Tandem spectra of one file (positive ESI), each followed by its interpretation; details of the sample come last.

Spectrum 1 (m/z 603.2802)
110.069/4.86,
130.049/10.66 C5H8NO3+,
147.075/61.33 C5H11N2O3+,
155.080/4.89 C7H11N2O2+,
157.095/5.69,
169.132/7.23 C9H17N2O+,
171.076/16.27 C7H11N2O3+,
183.112/5.58 C9H15N2O2+,
183.148/100.00 C10H19N2O+,
184.151/9.56,
197.126/5.60 C10H17N2O2+,
201.123/6.68 C9H17N2O3+,
211.144/52.73 C11H19N2O2+,
212.147/9.92,
215.139/6.84 C10H19N2O3+,
217.117/16.49,
219.081/23.01,
226.081/5.87 C9H12N3O4+,
227.065/5.49,
227.104/4.85,
228.132/11.31 C10H18N3O3+,
229.118/10.72,
244.093/6.12 C9H14N3O5+,
244.130/18.64,
245.112/10.74,
247.075/17.63,
260.160/19.93 C11H22N3O4+,
261.124/5.37,
268.164/5.54 C13H22N3O3+,
314.170/15.49,
326.122/5.71,
344.130/18.58 C15H22NO8+,
345.128/5.69,
357.213/82.23,
358.216/16.67,
409.171/4.93
Interpretation: Likely formula C25H42N6O9S ([M+H]+, ion C25H43N6O9S+). Class: Polypeptides. This scan alone may not settle the call. Confidence 0.92. Retention 177 s.

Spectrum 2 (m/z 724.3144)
120.081/13.88 C8H10N+,
157.096/9.86 C7H13N2O2+,
167.081/9.56 C8H11N2O2+,
185.091/28.10 C8H13N2O3+,
189.087/7.91,
195.112/6.06 C10H15N2O2+,
217.083/35.28 C9H9N6O+,
229.116/6.35,
235.107/13.81 C12H15N2O3+,
244.128/28.39,
245.114/24.74,
253.118/14.79,
267.115/7.58 C21H15+,
288.118/11.27,
312.118/6.83,
314.148/17.88 C17H20N3O3+,
316.187/6.80,
323.172/6.61,
331.161/20.65,
332.161/12.52,
340.151/5.84,
385.175/7.80,
392.166/9.79,
419.192/9.37,
428.215/100.00,
429.218/22.67,
437.204/83.06,
438.204/20.25,
472.203/8.69,
508.235/18.96,
601.260/8.00,
619.271/8.50 C28H39N6O10+ (C3H7NO3 lost),
670.340/16.64,
671.337/8.83,
722.319/7.79,
724.320/17.64
Interpretation: Best ion formula, uncertain: C31H46N7O13+. Confidence 0.59. Retention 181 s.

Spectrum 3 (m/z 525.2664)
84.043/1.37,
86.095/3.87,
110.069/4.07 C5H8N3+,
115.085/6.21 C5H11N2O+,
116.069/1.67,
120.078/1.74,
129.102/4.03 C6H13N2O+,
130.048/16.24 C5H8NO3+,
136.073/1.12,
141.066/1.08,
143.118/1.32,
147.076/56.15 C5H11N2O3+,
148.077/2.50,
155.086/1.52,
169.060/1.84,
169.133/1.32,
175.116/1.14,
181.095/1.18,
183.150/2.22,
197.128/1.95,
198.123/3.46,
199.107/3.85,
201.121/1.11,
209.091/1.11,
217.118/4.27,
226.119/6.45,
226.157/1.06,
227.102/18.26,
228.105/1.69,
244.129/100.00 C10H18N3O4+,
245.132/11.85,
246.124/4.79,
266.123/1.36,
314.172/3.53,
340.135/2.92,
357.215/1.58
Interpretation: Likely formula C23H36N6O8 ([M+H]+, ion C23H37N6O8+). Class: Polypeptides. Confidence 0.88. Retention 183 s.
Chance of each structure for C23H36N6O8 [M+H]+: CC(C)CC(NC(=O)CNC(=O)C1CCC(=O)N1)C(=O)N1CCCC1C(=O)NC(CCC(N)=O)C(=O)O (in silico), p=0.06 | CCC(C)C(NC(=O)CNC(=O)C1CCC(=O)N1)C(=O)N1CCCC1C(=O)NC(CCC(N)=O)C(=O)O (in silico), p=0.04 | something else, p=0.90

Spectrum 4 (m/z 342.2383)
84.044/1.80,
86.095/6.41 C5H12N+,
98.057/1.71,
110.070/6.76 C5H8N3+,
113.107/1.41,
115.081/1.75,
116.069/1.51,
120.080/3.70,
129.102/13.28 C6H13N2O+,
132.096/2.85,
136.074/3.83,
139.998/2.10,
142.068/1.69,
147.073/1.58,
156.075/2.54,
172.112/1.36,
181.133/2.61,
183.149/19.36 C10H19N2O+ (C7H13NO3 lost),
184.149/1.73,
197.132/1.82,
198.119/2.70,
211.147/3.82,
215.140/1.77,
217.135/1.44,
218.136/1.37,
221.101/1.63,
226.116/2.88,
226.163/1.48,
227.100/2.48,
229.155/100.00 C11H21N2O3+ (C6H11NO lost),
230.158/15.33,
231.161/3.49,
235.121/1.91,
253.136/1.58,
262.152/2.26,
294.183/2.33
Interpretation: [M+H]+ of C17H31N3O4; probably diprotin A, CCC(C)C(N)C(=O)N1CCCC1C(=O)NC(C(=O)O)C(C)CC or a near isomer. Confidence 0.90. Retention 194 s.
Chance of each structure for C17H31N3O4 [M+H]+: diprotin A, CCC(C)C(N)C(=O)N1CCCC1C(=O)NC(C(=O)O)C(C)CC, p=0.38 | Ile-Pro-Leu, CCC(C)C(N)C(=O)N1CCCC1C(=O)NC(CC(C)C)C(=O)O, p=0.06 | Leu-Pro-Ile, CCC(C)C(NC(=O)C1CCCN1C(=O)C(N)CC(C)C)C(=O)O, p=0.05 | something else, p=0.51

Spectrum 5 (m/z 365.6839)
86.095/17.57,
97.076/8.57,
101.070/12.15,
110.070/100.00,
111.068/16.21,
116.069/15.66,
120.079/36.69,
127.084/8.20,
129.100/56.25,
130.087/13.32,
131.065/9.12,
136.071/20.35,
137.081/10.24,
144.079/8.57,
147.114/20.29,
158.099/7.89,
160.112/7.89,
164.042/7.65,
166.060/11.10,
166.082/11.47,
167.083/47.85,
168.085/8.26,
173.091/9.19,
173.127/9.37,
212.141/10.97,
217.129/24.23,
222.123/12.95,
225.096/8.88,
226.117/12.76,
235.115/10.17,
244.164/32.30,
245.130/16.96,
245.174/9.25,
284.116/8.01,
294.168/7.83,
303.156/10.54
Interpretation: Low-mass fragments fit 160.112 C11H14N+, 130.087 C6H12NO2+, 116.069 C5H10NO2+, 101.070 C4H9N2O+, 97.076 C5H9N2+, 86.095 C5H12N+. Often a marker: 86.095 (leucine or isoleucine immonium); isomers are possible. Formula: undetermined. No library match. Retention 201 s.

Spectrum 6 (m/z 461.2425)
86.095/5.20,
101.069/5.57 C4H9N2O+,
104.051/6.00 C4H10NS+,
110.068/15.75,
112.074/5.69,
120.078/26.71,
129.101/8.15 C6H13N2O+,
147.114/5.49,
150.055/5.49 C8H8NO2+,
155.089/6.51 C9H15S+,
157.096/29.64 C7H13N2O2+,
181.095/5.71 C9H13N2O2+,
183.110/8.25,
183.148/100.00 C10H19N2O+,
184.149/6.30,
195.110/5.34 C10H15N2O2+,
198.123/5.80 C9H16N3O2+,
201.125/19.60,
202.130/4.76,
205.100/12.95,
211.144/27.44 C11H19N2O2+,
217.132/30.96 C13H17N2O+,
218.133/4.91,
219.132/13.72 C9H19N2O4+,
229.154/73.78 C11H21N2O3+,
230.157/17.38,
235.115/10.72,
245.126/28.27 C14H17N2O2+,
254.147/6.47 C12H20N3O3+,
263.142/5.20,
266.125/14.16,
278.150/8.04,
315.149/5.55,
316.186/24.24 C14H26N3O5+ (C6H11NOS lost),
363.180/12.34,
406.731/5.00
Interpretation: Likely formula C20H36N4O6S ([M+H]+, ion C20H37N4O6S+). Class: Carboxylic acids and derivatives. This scan alone may not settle the call. Confidence 0.92. Retention 202 s.
Chance of each structure for C20H36N4O6S [M+H]+: CCC(C)C(NC(=O)C1CCCN1C(=O)C(CCSC)NC(=O)C(N)C(C)O)C(=O)O (in silico), p=0.11 | CSCCC(NC(=O)C(N)C(C)O)C(=O)N1CCCC1C(=O)NC(CC(C)C)C(=O)O (in silico), p=0.05 | something else, p=0.84

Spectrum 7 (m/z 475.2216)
86.094/10.03,
104.055/4.69,
110.070/10.27 C5H8N3+,
120.079/32.10 C8H10N+,
121.078/4.67 C4H13N2S+,
126.050/6.08,
127.085/5.29 C6H11N2O+,
130.050/4.56 C5H8NO3+,
130.082/5.27,
136.074/5.13 C8H10NO+,
141.102/4.64 C7H13N2O+,
155.079/11.25,
159.055/5.11 C9H7N2O+,
159.088/7.82,
171.074/35.99 C7H11N2O3+,
183.148/67.77 C10H19N2O+,
186.123/8.19 C8H16N3O2+,
197.130/4.47 C15H17+,
199.076/4.64 C13H11O2+,
201.124/5.73 C9H17N2O3+,
202.082/6.26 C7H12N3O4+,
211.141/12.70 C11H19N2O2+,
217.078/7.90,
217.134/22.53 C13H17N2O+,
219.081/18.07,
226.114/6.04,
229.153/100.00 C11H21N2O3+,
230.154/12.41 C15H20NO+,
233.150/8.34,
244.130/11.82,
244.162/7.73 C11H22N3O3+,
245.127/21.86 C14H17N2O2+,
284.125/20.87,
312.190/6.59 C15H26N3O4+ (C5H9NO3S lost),
330.208/13.31 C17H32NO3S+ (C3H3N3O4 lost),
397.206/7.23 C18H29N4O6+ (C2H6OS lost)
Interpretation: Best ion formula, uncertain: C20H35N4O7S+. Confidence 0.51. Retention 206 s.

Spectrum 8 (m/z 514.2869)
102.056/7.95,
110.070/27.15 C5H8N3+,
129.101/26.86 C6H13N2O+,
130.064/16.61 C9H8N+,
141.102/7.78 C7H13N2O+,
147.075/10.69 C5H11N2O3+,
156.078/12.61,
159.077/11.43 C6H11N2O3+,
167.083/9.79 C13H11+,
169.130/16.21,
171.111/14.23 C8H15N2O2+,
173.090/8.76,
183.109/7.12 C4H15N4O4+,
183.145/14.14,
185.165/8.47 C10H21N2O+,
187.071/10.74 C7H11N2O4+,
197.127/17.97 C10H17N2O2+,
198.125/7.17 C14H16N+,
201.124/16.33 C9H17N2O3+,
211.109/7.26,
215.138/8.29 C10H19N2O3+,
226.117/12.59 C10H16N3O3+,
226.154/10.77 C11H20N3O2+,
227.105/9.91 C15H15O2+,
229.119/39.97 C10H17N2O4+,
229.155/100.00 C11H21N2O3+,
230.158/15.81,
244.128/19.56 C10H18N3O4+,
270.181/7.06,
278.151/7.40,
286.137/12.07 C12H20N3O5+,
300.149/10.54 C8H22N5O7+,
343.200/7.12 C20H27N2O3+ (C3H13N3O5 lost),
359.191/8.18 C15H27N4O6+ (C8H13NO2 lost),
363.176/14.05,
407.201/8.47
Interpretation: Likely formula C23H39N5O8 ([M+H]+, ion C23H40N5O8+). This scan alone may not settle the call. Confidence 0.89. Retention 209 s.

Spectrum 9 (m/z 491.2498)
102.055/4.80 C4H8NO2+,
116.068/22.02,
120.081/4.49 C8H10N+,
126.055/4.13 C6H8NO2+,
129.102/5.78 C6H13N2O+,
136.075/54.35 C8H10NO+,
137.079/5.66,
167.077/4.19,
169.133/6.45 C9H17N2O+,
181.096/6.68 C9H13N2O2+,
183.149/60.64 C10H19N2O+,
184.152/13.33,
197.127/5.35 C10H17N2O2+,
201.122/19.45 C9H17N2O3+,
209.094/8.28,
211.144/65.28 C11H19N2O2+,
212.149/12.31,
217.127/5.62 C8H17N4O3+,
229.119/7.42,
229.156/13.12,
233.129/100.00 C13H17N2O2+,
234.131/17.33,
235.128/4.12 C9H19N2O5+,
244.164/4.97 C11H22N3O3+,
261.123/47.17 C14H17N2O3+,
262.125/10.80,
263.139/82.71 C14H19N2O3+,
264.141/11.36,
279.134/40.16,
280.133/6.08 C18H18NO2+,
374.208/17.68,
375.207/6.98,
376.187/19.01 C19H26N3O5+ (C5H9NO2 lost),
377.193/7.23,
392.216/5.49 C20H30N3O5+ (C4H5NO2 lost),
489.268/12.40
Interpretation: Likely formula C24H34N4O7 ([M+H]+, ion C24H35N4O7+). Confidence 0.87. Retention 209 s.

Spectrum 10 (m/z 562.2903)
98.061/4.80,
104.051/4.29 C4H10NS+,
110.068/6.00,
120.078/6.17,
129.100/5.23,
136.075/8.53 C8H10NO+,
169.134/6.69,
175.104/5.17,
178.136/5.09 C7H20N3S+,
181.097/7.38 C9H13N2O2+,
183.148/28.17 C10H19N2O+,
185.092/14.66 C8H13N2O3+,
188.072/4.41,
197.127/5.81 C10H17N2O2+,
203.099/13.10,
204.107/4.48 C6H14N5O3+,
205.102/4.78,
211.143/21.70 C11H19N2O2+,
212.102/12.46 C9H14N3O3+,
217.128/6.73 C8H17N4O3+,
223.154/28.25,
229.119/5.68 C10H17N2O4+,
229.154/100.00 C11H21N2O3+,
230.112/7.98 C9H16N3O4+,
230.158/10.26,
244.170/4.58,
245.115/7.51,
251.147/14.86,
270.124/6.87,
286.176/5.56 C13H24N3O4+,
316.135/7.53 C14H22NO7+,
325.186/11.44,
326.207/9.04,
360.196/7.81,
461.282/5.29 C22H41N2O8+ (C2H3N3S lost),
553.339/8.18
Interpretation: Likely formula C24H43N5O8S ([M+H]+, ion C24H44N5O8S+). This scan alone may not settle the call. Confidence 0.86. Retention 214 s.

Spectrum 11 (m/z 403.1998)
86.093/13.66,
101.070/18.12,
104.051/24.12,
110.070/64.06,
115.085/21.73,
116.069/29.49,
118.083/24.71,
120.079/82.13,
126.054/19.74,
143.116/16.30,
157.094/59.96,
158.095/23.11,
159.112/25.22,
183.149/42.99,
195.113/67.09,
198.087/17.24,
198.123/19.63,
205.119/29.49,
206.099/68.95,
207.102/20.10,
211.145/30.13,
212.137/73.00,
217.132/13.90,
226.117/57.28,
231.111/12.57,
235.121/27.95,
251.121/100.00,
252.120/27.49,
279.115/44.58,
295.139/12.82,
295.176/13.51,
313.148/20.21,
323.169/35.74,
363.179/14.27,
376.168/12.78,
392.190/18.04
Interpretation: Low-mass fragments fit 116.069 C5H10NO2+, 115.085 C5H11N2O+, 101.070 C4H9N2O+. Formula: undetermined. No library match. Retention 227 s.

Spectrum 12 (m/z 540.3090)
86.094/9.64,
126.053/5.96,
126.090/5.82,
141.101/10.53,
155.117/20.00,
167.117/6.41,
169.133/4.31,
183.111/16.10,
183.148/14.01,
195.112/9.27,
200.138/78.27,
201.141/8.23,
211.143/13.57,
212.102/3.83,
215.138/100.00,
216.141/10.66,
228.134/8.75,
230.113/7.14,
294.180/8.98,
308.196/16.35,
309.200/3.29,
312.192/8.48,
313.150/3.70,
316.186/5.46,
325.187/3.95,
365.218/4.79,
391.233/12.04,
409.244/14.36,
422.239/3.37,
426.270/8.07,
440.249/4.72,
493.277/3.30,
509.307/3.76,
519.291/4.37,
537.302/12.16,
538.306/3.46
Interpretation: Formula candidates: C27H46N3O6S+ (92% of fragment height). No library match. Retention 246 s.

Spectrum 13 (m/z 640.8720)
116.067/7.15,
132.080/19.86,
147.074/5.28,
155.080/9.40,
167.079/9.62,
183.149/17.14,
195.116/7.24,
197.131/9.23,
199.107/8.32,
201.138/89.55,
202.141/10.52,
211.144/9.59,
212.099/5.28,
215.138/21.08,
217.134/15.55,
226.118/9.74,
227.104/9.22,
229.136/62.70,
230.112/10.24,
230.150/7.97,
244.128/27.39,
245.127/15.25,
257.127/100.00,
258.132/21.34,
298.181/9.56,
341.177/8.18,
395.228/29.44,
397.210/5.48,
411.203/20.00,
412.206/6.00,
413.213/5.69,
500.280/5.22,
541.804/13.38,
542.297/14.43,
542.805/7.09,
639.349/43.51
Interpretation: Low-mass fragments fit 147.074 C5H11N2O3+, 132.080 C9H10N+. Formula: undetermined. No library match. Retention 271 s.

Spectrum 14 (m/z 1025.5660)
169.135/5.37,
197.128/7.05 C10H17N2O2+,
229.119/1.65,
245.123/3.15,
294.182/2.77,
342.182/5.23,
344.182/7.43,
441.251/3.96,
442.253/1.69,
454.229/3.34,
455.266/8.18,
472.241/7.33,
472.286/2.03,
486.275/4.65,
526.342/2.74,
554.333/10.49,
555.334/4.94,
571.361/2.59,
583.328/17.00,
584.325/5.75,
585.330/2.54,
653.404/1.80,
654.398/5.84,
655.402/1.62,
682.391/49.71,
683.396/18.44,
684.400/4.68,
781.461/7.75,
782.461/3.97,
827.431/18.02,
828.430/8.71,
829.440/5.99,
908.489/1.90,
926.498/8.36 C45H68N9O12+ (C5H9NO lost),
927.499/3.79,
1025.564/100.00 C50H77N10O13+ (precursor)
Interpretation: Best ion formula, uncertain: C50H77N10O13+. Confidence 0.52. Retention 283 s.

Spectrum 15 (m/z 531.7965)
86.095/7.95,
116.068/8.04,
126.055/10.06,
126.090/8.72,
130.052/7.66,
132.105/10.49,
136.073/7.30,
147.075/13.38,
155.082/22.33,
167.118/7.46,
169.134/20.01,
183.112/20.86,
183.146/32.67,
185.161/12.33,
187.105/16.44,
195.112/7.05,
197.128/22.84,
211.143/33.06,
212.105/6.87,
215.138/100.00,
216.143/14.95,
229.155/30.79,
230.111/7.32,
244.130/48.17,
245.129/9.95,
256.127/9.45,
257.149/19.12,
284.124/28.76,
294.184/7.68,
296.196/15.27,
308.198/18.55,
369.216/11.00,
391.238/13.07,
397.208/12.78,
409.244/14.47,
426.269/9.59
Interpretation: Low-mass fragments fit 169.134 C9H17N2O+, 167.118 C9H15N2O+, 147.075 C5H11N2O3+, 86.095 C5H12N+. Formula: undetermined. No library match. Retention 295 s.

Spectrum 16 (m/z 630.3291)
116.069/12.04 C5H10NO2+,
120.079/12.98,
136.073/13.77,
155.082/15.39,
169.134/12.92 C9H17N2O+,
183.151/16.96,
185.092/12.04 C8H13N2O3+,
185.161/14.97,
197.125/11.45 C5H17N4O4+,
199.106/11.16 C9H15N2O3+,
201.125/9.66,
211.139/10.89 C6H19N4O4+,
213.089/14.12 C14H13O2+,
215.137/24.72,
217.133/26.54 C13H17N2O+,
226.116/10.08 C10H16N3O3+,
226.161/13.24,
227.099/15.82,
229.154/100.00 C11H21N2O3+,
230.113/22.12,
230.157/12.88,
233.093/14.38,
244.131/28.25,
245.127/32.35 C14H17N2O2+,
261.141/10.02,
263.134/10.86 C9H19N4O5+,
284.125/14.87,
337.224/9.72,
342.177/14.51,
344.177/10.47,
365.219/10.41,
394.170/9.49 C17H24N5O6+,
397.211/10.47,
500.297/12.20,
527.299/12.49 C27H39N6O5+ (C3H5NO3 lost),
583.323/11.22
Interpretation: Best ion formula, uncertain: C30H44N7O8+. This spectrum alone may not be enough to confirm it. Confidence 0.65. Retention 306 s.
Chance of each structure for C30H43N7O8 [M+H]+: NCCCCC(NC(=O)C1CCC(=O)N1)C(=O)NC(Cc1ccccc1)C(=O)N1CCCC1C(=O)NC(CCC(N)=O)C(=O)O (in silico), p=0.13 | something else, p=0.87

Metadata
Organism or sample type: Staphylococcus aureus
Mass spectrometer: impact
Strain: D592
Time: 1.50 h
Medium: CA-MHB
Method: positive polarity, MS2
Data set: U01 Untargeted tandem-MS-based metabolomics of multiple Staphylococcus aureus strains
